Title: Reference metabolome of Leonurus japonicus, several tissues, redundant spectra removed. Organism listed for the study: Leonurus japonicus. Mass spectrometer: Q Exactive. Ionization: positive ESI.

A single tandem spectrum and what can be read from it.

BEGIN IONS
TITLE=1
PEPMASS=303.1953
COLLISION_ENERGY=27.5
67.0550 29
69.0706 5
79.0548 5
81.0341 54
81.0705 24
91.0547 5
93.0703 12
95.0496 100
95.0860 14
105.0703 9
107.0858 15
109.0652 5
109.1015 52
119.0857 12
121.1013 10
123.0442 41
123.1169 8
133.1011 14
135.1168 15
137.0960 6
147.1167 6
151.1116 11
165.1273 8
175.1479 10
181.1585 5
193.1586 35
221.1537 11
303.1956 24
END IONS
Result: C19H27O3+; most likely C19H26O3 as [M+H]+. No structure assigned. (p = 0.84).
Peaks: 303.1956 = C19H27O3+ (precursor) | 221.1537 = C14H21O2+ loss of C5H6O | 193.1586 = C13H21O+ | 181.1585 = C12H21O+ | 175.1479 = C13H19+ | 165.1273 = C11H17O+ | 151.1116 = C10H15O+ | 147.1167 = C11H15+ | 137.0960 = C9H13O+ | 135.1168 = C10H15+ | 133.1011 = C10H13+ | 123.1169 = C9H15+ | 123.0442 = C7H7O2+ | 121.1013 = C9H13+ | 119.0857 = C9H11+ | 109.1015 = C8H13+ | 109.0652 = C7H9O+ | 107.0858 = C8H11+ | 105.0703 = C8H9+ | 95.0860 = C7H11+ | 95.0496 = C6H7O+ | 93.0703 = C7H9+ | 91.0547 = C7H7+ | 81.0705 = C6H9+ | 81.0341 = C5H5O+ | 79.0548 = C6H7+ | 69.0706 = C5H9+ | 67.0550 = C5H7+
Ranked candidates for C19H26O3 [M+H]+: 0.04 1,5-bis(4-ethylfuran-2-yl)-2,4-dimethylpentan-3-one, CCc1coc(CC(C)C(=O)C(C)Cc2cc(CC)co2)c1 | 0.04 1,11-bis(furan-2-yl)undecan-6-one, O=C(CCCCCc1ccco1)CCCCCc1ccco1 | 0.04 CC1CCC2C(C(=O)O)=CCCC2C1(C)CCc1ccoc1 | 0.88 not listed
